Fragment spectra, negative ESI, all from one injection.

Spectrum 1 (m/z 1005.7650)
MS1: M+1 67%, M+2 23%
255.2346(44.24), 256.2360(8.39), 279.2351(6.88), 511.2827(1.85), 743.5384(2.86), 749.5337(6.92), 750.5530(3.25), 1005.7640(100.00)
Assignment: Ion formula probably C59H105O12-. Elutes at 6.4 min. Energy setting: 20.
Assigned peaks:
255.2346: C16H31O2-
279.2351: C18H31O2-
511.2827: C34H39O4-
743.5384: C41H75O11-
1005.7640: C59H105O12- (precursor)
Possible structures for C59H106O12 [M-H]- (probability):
CCCCCC=CCC=CCCCCCCCC(=O)OCC(COC1OC(C(=O)O)C(O)C(O)C1OC(=O)CCCCCCCCCCCCCCC)OC(=O)CCCCCCCCCCCCCCC: 0.30
CCCCCC=CCC=CCCCCCCCC(=O)OC1C(OCC(COC(=O)CCCCCCCCCCCCCCC)OC(=O)CCCCCCCCCCCCCCC)OC(C(=O)O)C(O)C1O: 0.14
not listed: 0.56

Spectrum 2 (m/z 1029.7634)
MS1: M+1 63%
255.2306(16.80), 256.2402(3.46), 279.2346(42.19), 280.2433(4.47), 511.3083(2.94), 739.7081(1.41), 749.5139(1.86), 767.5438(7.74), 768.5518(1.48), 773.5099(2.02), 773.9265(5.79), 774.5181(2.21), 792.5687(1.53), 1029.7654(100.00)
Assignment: Ion formula probably C61H105O12-. Elutes at 6.2 min. Energy setting: 20.
Assigned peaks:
279.2346: C18H31O2-
511.3083: C31H43O6-
767.5438: C47H75O8-
1029.7654: C61H105O12- (precursor)
Possible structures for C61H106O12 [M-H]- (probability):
CCCCCC=CCC=CCCCCCCCC(=O)OCC(COC1OC(C(=O)O)C(O)C(O)C1OC(=O)CCCCCCCCCCCCCCC)OC(=O)CCCCCCCC=CCC=CCCCCC: 0.06
CCCCCC=CCC=CCCCCCCCC(=O)OCC(COC1OC(C(=O)O)C(O)C(O)C1OC(=O)CCCCCCCC=CCC=CCCCCC)OC(=O)CCCCCCCCCCCCCCC: 0.05
CCCC=CCC=CCCCCCCCC(=O)OC1C(OCC(COC(=O)CCCCCCCC=CCC=CCCCCC)OC(=O)CCCCCCCCCCCCCCCCC)OC(C(=O)O)C(O)C1O: 0.04
CCCCC=CCCCCCCCC(=O)OC(COC(=O)CCCCCCCC=CCC=CCCCCC)COC1OC(C(=O)O)C(O)C(O)C1OC(=O)CCCCCCCCCC=CCCCCCCCC: 0.04
CCCC=CCC=CCCCCCCCC(=O)OC(COC(=O)CCCCCCCC=CCC=CCCCCC)COC1OC(C(=O)O)C(O)C(O)C1OC(=O)CCCCCCCCCCCCCCCCC: 0.03
not listed: 0.78

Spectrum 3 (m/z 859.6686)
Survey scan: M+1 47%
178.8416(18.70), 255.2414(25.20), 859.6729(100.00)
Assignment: Ion formula probably C52H91O9-. A better scan would help confirm this. Elutes at 6.2 min. Energy setting: 20.

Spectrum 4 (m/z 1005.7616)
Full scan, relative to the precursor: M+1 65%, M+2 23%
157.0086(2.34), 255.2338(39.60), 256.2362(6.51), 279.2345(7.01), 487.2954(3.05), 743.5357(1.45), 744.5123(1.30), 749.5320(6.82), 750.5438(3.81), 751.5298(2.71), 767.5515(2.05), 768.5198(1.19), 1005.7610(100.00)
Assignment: Ion formula probably C59H105O12-. Elutes at 6.4 min. Energy setting: 20.
Assigned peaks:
255.2338: C16H31O2-
279.2345: C18H31O2-
487.2954: C25H43O9-
1005.7610: C59H105O12- (precursor)
Possible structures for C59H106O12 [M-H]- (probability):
CCCCCC=CCC=CCCCCCCCC(=O)OCC(COC1OC(C(=O)O)C(O)C(O)C1OC(=O)CCCCCCCCCCCCCCC)OC(=O)CCCCCCCCCCCCCCC: 0.30
CCCCCC=CCC=CCCCCCCCC(=O)OC1C(OCC(COC(=O)CCCCCCCCCCCCCCC)OC(=O)CCCCCCCCCCCCCCC)OC(C(=O)O)C(O)C1O: 0.14
not listed: 0.56

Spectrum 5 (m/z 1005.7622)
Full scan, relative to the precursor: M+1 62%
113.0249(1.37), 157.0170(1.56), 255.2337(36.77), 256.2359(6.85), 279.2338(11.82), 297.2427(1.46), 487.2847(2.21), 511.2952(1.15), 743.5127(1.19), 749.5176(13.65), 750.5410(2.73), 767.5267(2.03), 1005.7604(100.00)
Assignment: Ion formula probably C59H105O12-. Elutes at 6.4 min. Energy setting: 20.
Assigned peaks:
255.2337: C16H31O2-
279.2338: C18H31O2-
487.2847: C32H39O4-
749.5176: C43H73O10-
767.5267: C43H75O11-
1005.7604: C59H105O12- (precursor)

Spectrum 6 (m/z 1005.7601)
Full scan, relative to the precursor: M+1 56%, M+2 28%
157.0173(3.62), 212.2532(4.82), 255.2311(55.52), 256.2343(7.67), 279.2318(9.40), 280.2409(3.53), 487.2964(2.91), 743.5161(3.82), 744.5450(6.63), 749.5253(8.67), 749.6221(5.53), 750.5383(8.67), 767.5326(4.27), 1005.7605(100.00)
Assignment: Ion formula probably C59H105O12-. Elutes at 6.4 min. Energy setting: 20.
Assigned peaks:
255.2311: C16H31O2-
279.2318: C18H31O2-
487.2964: C25H43O9-
749.5253: C43H73O10-
749.6221: C42H85O10-
767.5326: C43H75O11-
1005.7605: C59H105O12- (precursor)
Possible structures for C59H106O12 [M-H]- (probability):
CCCCCC=CCC=CCCCCCCCC(=O)OCC(COC1OC(C(=O)O)C(O)C(O)C1OC(=O)CCCCCCCCCCCCCCC)OC(=O)CCCCCCCCCCCCCCC: 0.30
CCCCCC=CCC=CCCCCCCCC(=O)OC1C(OCC(COC(=O)CCCCCCCCCCCCCCC)OC(=O)CCCCCCCCCCCCCCC)OC(C(=O)O)C(O)C1O: 0.14
not listed: 0.56

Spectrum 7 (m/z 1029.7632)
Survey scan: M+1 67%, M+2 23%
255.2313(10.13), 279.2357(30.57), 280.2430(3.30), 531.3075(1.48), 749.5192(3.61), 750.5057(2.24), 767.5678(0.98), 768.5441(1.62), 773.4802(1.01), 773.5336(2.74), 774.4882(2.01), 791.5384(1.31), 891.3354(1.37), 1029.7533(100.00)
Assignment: C61H105O12-; most likely C61H106O12 as [M-H]-. No structure assigned. Elutes at 6.2 min. Energy setting: 20.
Assigned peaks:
255.2313: C16H31O2-
279.2357: C18H31O2-
749.5192: C43H73O10-
791.5384: C45H75O11-
1029.7533: C61H105O12- (precursor)
Possible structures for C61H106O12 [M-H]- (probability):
CCCCCC=CCC=CCCCCCCCC(=O)OCC(COC1OC(C(=O)O)C(O)C(O)C1OC(=O)CCCCCCCC=CCC=CCCCCC)OC(=O)CCCCCCCCCCCCCCC: 0.25
CCCCCC=CCC=CCCCCCCCC(=O)OCC(COC1OC(C(=O)O)C(O)C(O)C1OC(=O)CCCCCCCCCCCCCCC)OC(=O)CCCCCCCC=CCC=CCCCCC: 0.24
not listed: 0.51

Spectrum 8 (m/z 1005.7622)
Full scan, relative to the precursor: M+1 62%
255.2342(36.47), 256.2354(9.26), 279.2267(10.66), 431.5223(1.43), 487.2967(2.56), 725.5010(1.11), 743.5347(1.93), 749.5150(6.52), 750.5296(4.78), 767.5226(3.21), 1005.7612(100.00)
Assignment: Ion formula probably C59H105O12-. Elutes at 6.4 min. Energy setting: 20.
Assigned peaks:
255.2342: C16H31O2-
487.2967: C25H43O9-
743.5347: C41H75O11-
749.5150: C43H73O10-
1005.7612: C59H105O12- (precursor)
Possible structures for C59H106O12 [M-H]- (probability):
CCCCCC=CCC=CCCCCCCCC(=O)OCC(COC1OC(C(=O)O)C(O)C(O)C1OC(=O)CCCCCCCCCCCCCCC)OC(=O)CCCCCCCCCCCCCCC: 0.30
CCCCCC=CCC=CCCCCCCCC(=O)OC1C(OCC(COC(=O)CCCCCCCCCCCCCCC)OC(=O)CCCCCCCCCCCCCCC)OC(C(=O)O)C(O)C1O: 0.14
not listed: 0.56

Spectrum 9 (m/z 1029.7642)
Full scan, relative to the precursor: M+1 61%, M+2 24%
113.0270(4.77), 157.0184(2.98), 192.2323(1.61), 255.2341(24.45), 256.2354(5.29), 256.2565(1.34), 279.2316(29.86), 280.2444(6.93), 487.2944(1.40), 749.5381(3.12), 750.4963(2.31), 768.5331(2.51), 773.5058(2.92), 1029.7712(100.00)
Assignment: C61H105O12-; most likely C61H106O12 as [M-H]-. No structure assigned. Elutes at 6.2 min. Energy setting: 20.
Assigned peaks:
255.2341: C16H31O2-
279.2316: C18H31O2-
487.2944: C25H43O9-
749.5381: C40H77O12-
1029.7712: C61H105O12- (precursor)
Possible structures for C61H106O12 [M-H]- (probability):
CCCCCC=CCC=CCCCCCCCC(=O)OCC(COC1OC(C(=O)O)C(O)C(O)C1OC(=O)CCCCCCCC=CCC=CCCCCC)OC(=O)CCCCCCCCCCCCCCC: 0.25
CCCCCC=CCC=CCCCCCCCC(=O)OCC(COC1OC(C(=O)O)C(O)C(O)C1OC(=O)CCCCCCCCCCCCCCC)OC(=O)CCCCCCCC=CCC=CCCCCC: 0.24
not listed: 0.51

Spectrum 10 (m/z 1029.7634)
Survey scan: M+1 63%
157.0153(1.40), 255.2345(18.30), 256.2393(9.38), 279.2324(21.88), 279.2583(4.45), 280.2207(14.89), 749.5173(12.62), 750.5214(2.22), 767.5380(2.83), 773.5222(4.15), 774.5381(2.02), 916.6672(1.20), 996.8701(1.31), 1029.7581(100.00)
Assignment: C61H105O12-; most likely C61H106O12 as [M-H]-. No structure assigned. A better scan would help confirm this. Elutes at 6.2 min. Energy setting: 20.
Assigned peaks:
157.0153: C6H5O5-
255.2345: C16H31O2-
279.2324: C18H31O2-
749.5173: C43H73O10-
767.5380: C43H75O11-
773.5222: C45H73O10-
1029.7581: C61H105O12- (precursor)
Possible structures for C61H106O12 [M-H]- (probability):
CCCCCC=CCC=CCCCCCCCC(=O)OCC(COC1OC(C(=O)O)C(O)C(O)C1OC(=O)CCCCCCCC=CCC=CCCCCC)OC(=O)CCCCCCCCCCCCCCC: 0.18
CCCCCC=CCC=CCCCCCCCC(=O)OCC(COC1OC(C(=O)O)C(O)C(O)C1OC(=O)CCCCCCCCCCCCCCC)OC(=O)CCCCCCCC=CCC=CCCCCC: 0.17
not listed: 0.65

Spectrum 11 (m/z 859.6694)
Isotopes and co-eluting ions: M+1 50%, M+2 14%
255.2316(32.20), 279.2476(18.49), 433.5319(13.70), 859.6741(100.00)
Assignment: Ion formula probably C52H91O9-. A better scan would help confirm this. Elutes at 6.2 min. Energy setting: 20.
Assigned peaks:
255.2316: C16H31O2-
859.6741: C52H91O9- (precursor)
Possible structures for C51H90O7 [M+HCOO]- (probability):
Sitoindoside I, CCCCCCCCCCCCCCCC(=O)OCC1OC(OC2CCC3(C)C(=CCC4C3CCC3(C)C(C(C)CCC(CC)C(C)C)CCC43)C2)C(O)C(O)C1O: 0.30
not listed: 0.70

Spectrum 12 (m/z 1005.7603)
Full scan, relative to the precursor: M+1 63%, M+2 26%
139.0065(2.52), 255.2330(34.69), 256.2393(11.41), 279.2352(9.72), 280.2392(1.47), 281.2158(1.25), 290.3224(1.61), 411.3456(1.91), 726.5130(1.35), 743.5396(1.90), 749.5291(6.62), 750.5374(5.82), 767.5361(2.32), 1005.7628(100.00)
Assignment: Ion formula probably C59H105O12-. Elutes at 6.4 min. Energy setting: 20.
Assigned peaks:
255.2330: C16H31O2-
279.2352: C18H31O2-
411.3456: C25H47O4-
743.5396: C41H75O11-
749.5291: C43H73O10-
767.5361: C43H75O11-
1005.7628: C59H105O12- (precursor)
Possible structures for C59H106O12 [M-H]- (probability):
CCCCCC=CCC=CCCCCCCCC(=O)OCC(COC1OC(C(=O)O)C(O)C(O)C1OC(=O)CCCCCCCCCCCCCCC)OC(=O)CCCCCCCCCCCCCCC: 0.30
CCCCCC=CCC=CCCCCCCCC(=O)OC1C(OCC(COC(=O)CCCCCCCCCCCCCCC)OC(=O)CCCCCCCCCCCCCCC)OC(C(=O)O)C(O)C1O: 0.14
not listed: 0.56

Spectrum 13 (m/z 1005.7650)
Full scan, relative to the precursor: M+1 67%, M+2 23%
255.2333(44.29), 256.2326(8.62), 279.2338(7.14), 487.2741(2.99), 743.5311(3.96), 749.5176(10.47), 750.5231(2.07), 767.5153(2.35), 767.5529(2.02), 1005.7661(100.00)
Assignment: Ion formula probably C59H105O12-. Elutes at 6.4 min. Energy setting: 20.
Assigned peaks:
255.2333: C16H31O2-
279.2338: C18H31O2-
743.5311: C41H75O11-
749.5176: C43H73O10-
1005.7661: C59H105O12- (precursor)
Possible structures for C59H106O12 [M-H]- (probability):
CCCCCC=CCC=CCCCCCCCC(=O)OCC(COC1OC(C(=O)O)C(O)C(O)C1OC(=O)CCCCCCCCCCCCCCC)OC(=O)CCCCCCCCCCCCCCC: 0.30
CCCCCC=CCC=CCCCCCCCC(=O)OC1C(OCC(COC(=O)CCCCCCCCCCCCCCC)OC(=O)CCCCCCCCCCCCCCC)OC(C(=O)O)C(O)C1O: 0.14
not listed: 0.56

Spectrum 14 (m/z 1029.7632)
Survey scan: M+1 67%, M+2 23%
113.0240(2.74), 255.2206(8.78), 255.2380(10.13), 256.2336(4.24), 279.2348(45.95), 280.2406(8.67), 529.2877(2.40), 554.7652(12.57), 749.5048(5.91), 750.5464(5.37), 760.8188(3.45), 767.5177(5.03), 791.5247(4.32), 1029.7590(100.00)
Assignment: C61H105O12-; most likely C61H106O12 as [M-H]-. No structure assigned. A better scan would help confirm this. Elutes at 6.2 min. Energy setting: 20.
Assigned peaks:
113.0240: C5H5O3-
279.2348: C18H31O2-
1029.7590: C61H105O12- (precursor)
Possible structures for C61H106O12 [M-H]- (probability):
CCCCCC=CCC=CCCCCCCCC(=O)OCC(COC1OC(C(=O)O)C(O)C(O)C1OC(=O)CCCCCCCC=CCC=CCCCCC)OC(=O)CCCCCCCCCCCCCCC: 0.18
CCCCCC=CCC=CCCCCCCCC(=O)OCC(COC1OC(C(=O)O)C(O)C(O)C1OC(=O)CCCCCCCCCCCCCCC)OC(=O)CCCCCCCC=CCC=CCCCCC: 0.17
not listed: 0.65

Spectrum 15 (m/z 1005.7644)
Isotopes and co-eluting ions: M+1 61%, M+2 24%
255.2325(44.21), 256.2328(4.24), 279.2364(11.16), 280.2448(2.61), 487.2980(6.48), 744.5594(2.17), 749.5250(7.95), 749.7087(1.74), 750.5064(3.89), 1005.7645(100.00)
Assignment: Ion formula probably C59H105O12-. Elutes at 6.4 min. Energy setting: 20.
Assigned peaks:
255.2325: C16H31O2-
279.2364: C18H31O2-
487.2980: C36H39O-
749.5250: C43H73O10-
1005.7645: C59H105O12- (precursor)
Possible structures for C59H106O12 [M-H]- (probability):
CCCCCC=CCC=CCCCCCCCC(=O)OCC(COC1OC(C(=O)O)C(O)C(O)C1OC(=O)CCCCCCCCCCCCCCC)OC(=O)CCCCCCCCCCCCCCC: 0.30
CCCCCC=CCC=CCCCCCCCC(=O)OC1C(OCC(COC(=O)CCCCCCCCCCCCCCC)OC(=O)CCCCCCCCCCCCCCC)OC(C(=O)O)C(O)C1O: 0.14
not listed: 0.56

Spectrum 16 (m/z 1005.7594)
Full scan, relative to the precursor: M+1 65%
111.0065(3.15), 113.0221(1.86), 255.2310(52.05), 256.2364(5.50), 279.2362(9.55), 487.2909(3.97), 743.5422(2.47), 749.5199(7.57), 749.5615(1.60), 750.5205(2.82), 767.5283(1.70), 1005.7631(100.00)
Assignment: Ion formula probably C59H105O12-. Elutes at 6.4 min. Energy setting: 20.
Assigned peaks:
255.2310: C16H31O2-
279.2362: C18H31O2-
743.5422: C45H75O8-
749.5199: C43H73O10-
1005.7631: C59H105O12- (precursor)
Possible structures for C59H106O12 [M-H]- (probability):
CCCCCC=CCC=CCCCCCCCC(=O)OCC(COC1OC(C(=O)O)C(O)C(O)C1OC(=O)CCCCCCCCCCCCCCC)OC(=O)CCCCCCCCCCCCCCC: 0.30
CCCCCC=CCC=CCCCCCCCC(=O)OC1C(OCC(COC(=O)CCCCCCCCCCCCCCC)OC(=O)CCCCCCCCCCCCCCC)OC(C(=O)O)C(O)C1O: 0.14
not listed: 0.56

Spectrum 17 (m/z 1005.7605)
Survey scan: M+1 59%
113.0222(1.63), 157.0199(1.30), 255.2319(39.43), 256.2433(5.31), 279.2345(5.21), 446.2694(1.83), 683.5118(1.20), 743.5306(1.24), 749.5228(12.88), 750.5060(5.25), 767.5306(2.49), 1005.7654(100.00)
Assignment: Ion formula probably C59H105O12-. Elutes at 6.4 min. Energy setting: 20.
Assigned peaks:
255.2319: C16H31O2-
279.2345: C18H31O2-
749.5228: C43H73O10-
767.5306: C43H75O11-
1005.7654: C59H105O12- (precursor)

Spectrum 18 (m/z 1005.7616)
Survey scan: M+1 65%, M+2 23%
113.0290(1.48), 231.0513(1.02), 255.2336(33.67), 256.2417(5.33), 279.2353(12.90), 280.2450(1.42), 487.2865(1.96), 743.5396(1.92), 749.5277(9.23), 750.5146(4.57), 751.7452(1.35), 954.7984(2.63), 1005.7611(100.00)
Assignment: Ion formula probably C59H105O12-. Elutes at 6.4 min. Energy setting: 20.
Assigned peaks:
255.2336: C16H31O2-
279.2353: C18H31O2-
487.2865: C32H39O4-
743.5396: C41H75O11-
749.5277: C43H73O10-
1005.7611: C59H105O12- (precursor)
Possible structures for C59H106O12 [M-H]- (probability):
CCCCCC=CCC=CCCCCCCCC(=O)OCC(COC1OC(C(=O)O)C(O)C(O)C1OC(=O)CCCCCCCCCCCCCCC)OC(=O)CCCCCCCCCCCCCCC: 0.30
CCCCCC=CCC=CCCCCCCCC(=O)OC1C(OCC(COC(=O)CCCCCCCCCCCCCCC)OC(=O)CCCCCCCCCCCCCCC)OC(C(=O)O)C(O)C1O: 0.14
not listed: 0.56

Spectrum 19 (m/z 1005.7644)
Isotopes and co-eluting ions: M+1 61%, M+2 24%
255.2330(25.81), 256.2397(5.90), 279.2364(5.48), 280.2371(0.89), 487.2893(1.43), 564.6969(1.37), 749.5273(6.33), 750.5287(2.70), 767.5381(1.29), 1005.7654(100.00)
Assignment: Ion formula probably C59H105O12-. Elutes at 6.4 min. Energy setting: 20.
Assigned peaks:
255.2330: C16H31O2-
749.5273: C43H73O10-
767.5381: C43H75O11-
1005.7654: C59H105O12- (precursor)

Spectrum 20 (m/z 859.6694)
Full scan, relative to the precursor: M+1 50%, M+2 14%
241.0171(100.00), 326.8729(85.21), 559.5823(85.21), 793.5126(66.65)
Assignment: Ion formula probably C52H91O9-. A better scan would help confirm this. Elutes at 6.2 min. Energy setting: 20.
Assigned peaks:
559.5823: C39H75O-
Possible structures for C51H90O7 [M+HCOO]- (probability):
Sitoindoside I, CCCCCCCCCCCCCCCC(=O)OCC1OC(OC2CCC3(C)C(=CCC4C3CCC3(C)C(C(C)CCC(CC)C(C)C)CCC43)C2)C(O)C(O)C1O: 0.30
not listed: 0.70

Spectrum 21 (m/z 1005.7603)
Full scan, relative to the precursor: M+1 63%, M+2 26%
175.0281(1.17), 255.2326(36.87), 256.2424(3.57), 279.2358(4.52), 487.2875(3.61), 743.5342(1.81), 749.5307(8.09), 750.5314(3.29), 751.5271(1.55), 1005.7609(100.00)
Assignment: Ion formula probably C59H105O12-. Elutes at 6.4 min. Energy setting: 20.
Assigned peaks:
255.2326: C16H31O2-
279.2358: C18H31O2-
743.5342: C41H75O11-
1005.7609: C59H105O12- (precursor)
Possible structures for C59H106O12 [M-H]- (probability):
CCCCCC=CCC=CCCCCCCCC(=O)OCC(COC1OC(C(=O)O)C(O)C(O)C1OC(=O)CCCCCCCCCCCCCCC)OC(=O)CCCCCCCCCCCCCCC: 0.30
CCCCCC=CCC=CCCCCCCCC(=O)OC1C(OCC(COC(=O)CCCCCCCCCCCCCCC)OC(=O)CCCCCCCCCCCCCCC)OC(C(=O)O)C(O)C1O: 0.14
not listed: 0.56

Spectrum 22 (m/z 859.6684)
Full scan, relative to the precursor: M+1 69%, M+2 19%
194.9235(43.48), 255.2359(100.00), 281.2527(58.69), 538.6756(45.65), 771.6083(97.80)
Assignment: Tentatively Sitoindoside I, CCCCCCCCCCCCCCCC(=O)OCC1OC(OC2CCC3(C)C(=CCC4C3CCC3(C)C(C(C)CCC(CC)C(C)C)CCC43)C2)C(O)C(O)C1O or a related isomer (C51H90O7, [M+HCOO]-). Elutes at 6.2 min. Energy setting: 20.
Assigned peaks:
255.2359: C16H31O2-
771.6083: C48H83O7- (C4H8O2 lost)
Possible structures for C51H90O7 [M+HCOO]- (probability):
Sitoindoside I, CCCCCCCCCCCCCCCC(=O)OCC1OC(OC2CCC3(C)C(=CCC4C3CCC3(C)C(C(C)CCC(CC)C(C)C)CCC43)C2)C(O)C(O)C1O: 0.46
not listed: 0.54

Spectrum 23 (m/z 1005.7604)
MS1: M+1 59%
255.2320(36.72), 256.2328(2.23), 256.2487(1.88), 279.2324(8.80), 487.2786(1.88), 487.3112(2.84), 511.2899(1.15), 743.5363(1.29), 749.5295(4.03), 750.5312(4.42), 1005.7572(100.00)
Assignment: Ion formula probably C59H105O12-. Elutes at 6.5 min. Energy setting: 20.
Assigned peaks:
255.2320: C16H31O2-
279.2324: C18H31O2-
487.2786: C21H43O12-
749.5295: C43H73O10-
1005.7572: C59H105O12- (precursor)
Possible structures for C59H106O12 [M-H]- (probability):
CCCCCC=CCC=CCCCCCCCC(=O)OCC(COC1OC(C(=O)O)C(O)C(O)C1OC(=O)CCCCCCCCCCCCCCC)OC(=O)CCCCCCCCCCCCCCC: 0.30
CCCCCC=CCC=CCCCCCCCC(=O)OC1C(OCC(COC(=O)CCCCCCCCCCCCCCC)OC(=O)CCCCCCCCCCCCCCC)OC(C(=O)O)C(O)C1O: 0.14
not listed: 0.56

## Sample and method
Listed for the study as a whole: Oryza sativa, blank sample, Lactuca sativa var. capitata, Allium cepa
Mass spectrometer: Waters Xevo G2 Q-Tof
This injection: cultivar: Early income; organism: Lactuca sativa var. capitata; tissue: leaf, stem; growth med: soil (Bonsol II, promix and vermiculite)
Study: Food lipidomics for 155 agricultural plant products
